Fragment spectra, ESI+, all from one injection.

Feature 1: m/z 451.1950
[451.1948,100] C21H32NaO9+ precursor, [289.1423,16] C17H21O4+, [323.1201,2], [203.0564,2], [341.1258,2], [290.1437,2], [449.1275,1]
Interpretation: Likely formula C21H32O9 ([M+Na]+, ion C21H32NaO9+). This scan alone may not settle the call. Estimated probability 0.92. RT 203 s.

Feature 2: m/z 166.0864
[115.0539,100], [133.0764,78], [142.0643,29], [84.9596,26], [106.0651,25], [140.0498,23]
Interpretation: Likely formula C9H11NO2 ([M+H]+, ion C9H12NO2+). Much of the strong signal is not assigned to this ion. RT 181 s.

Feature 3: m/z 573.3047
[313.2738,100] C19H37O3+, [314.2766,28], [155.0096,15] C3H8O5P+, [261.0304,5] C13H10O4P+, [98.9846,4] H4O4P+, [239.2395,4], [173.0230,3]
Interpretation: Probably LPI 16:0, C25H49O12P, as [M+H]+. Estimated probability 0.90. RT 403 s.

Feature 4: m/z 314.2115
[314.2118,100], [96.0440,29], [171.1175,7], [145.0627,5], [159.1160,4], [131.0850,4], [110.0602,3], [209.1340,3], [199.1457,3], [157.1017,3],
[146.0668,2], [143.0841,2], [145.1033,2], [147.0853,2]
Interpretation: Ranked ion formulas (unconfirmed): C20H28NO2+ (score 0.61, explains 41%). The first would be C20H27NO2 as [M+H]+. If C20H28NO2+: assigned ions: 159.1160 C12H15+, 157.1017 C12H13+, 131.0850 C10H11+, 110.0602 C6H8NO+, 96.0440 C5H6NO+. RT 295 s.

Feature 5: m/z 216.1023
[201.0777,100] C12H11NO2+•, [216.1011,41] C13H14NO2+ precursor, [200.0715,24], [202.0807,10], [154.0632,8], [158.0593,6] C10H8NO+, [172.0766,5], [184.0724,3], [155.0710,3]
Interpretation: Ion formula probably C13H14NO2+. This scan alone may not settle the call. Estimated probability 0.68. RT 55 s.

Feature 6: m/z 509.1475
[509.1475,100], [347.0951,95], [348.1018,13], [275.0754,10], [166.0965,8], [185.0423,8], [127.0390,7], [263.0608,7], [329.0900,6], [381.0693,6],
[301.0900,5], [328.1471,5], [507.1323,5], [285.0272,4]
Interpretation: Mass differences fit C6H10O5 to 347.0951. Low-mass fragments fit 166.0965 C8H12N3O+, 127.0390 C6H7O3+. RT 20 s.

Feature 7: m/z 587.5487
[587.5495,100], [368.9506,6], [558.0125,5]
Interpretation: The ion is C36H72N2NaO2+. This ion alone may not settle the call. RT 531 s.

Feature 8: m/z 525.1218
[525.1216,100] C21H26NaO14+ precursor, [347.0951,19], [363.0687,6] C15H16NaO9+, [365.1032,6], [263.0569,3], [145.0499,3] C6H9O4+, [348.0985,3], [127.0385,2] C6H7O3+, [344.0848,2], [254.0516,2],
[523.1738,1], [203.0555,1] C8H11O6+, [379.0363,1], [201.0876,1] C11H14NaO2+
Interpretation: Ion formula probably C21H26NaO14+. Estimated probability 0.83. RT 15 s.

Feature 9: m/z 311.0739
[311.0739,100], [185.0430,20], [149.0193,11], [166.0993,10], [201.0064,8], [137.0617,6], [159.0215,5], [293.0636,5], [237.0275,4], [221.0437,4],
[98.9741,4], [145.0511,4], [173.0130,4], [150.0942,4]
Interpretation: Ion formula probably C12H16NaO8+. RT 27 s.

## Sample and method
Organism or sample type: Coffea arabica
Mass spectrometer: maXis
Material: solid coffee (ground or whole beans)
Caffeine: caffeinated
Extract: ethanol-water (19:1)
Method: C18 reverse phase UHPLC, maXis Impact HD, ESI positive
Latitude and longitude as deposited: 32.87 N, 117.23 W
Data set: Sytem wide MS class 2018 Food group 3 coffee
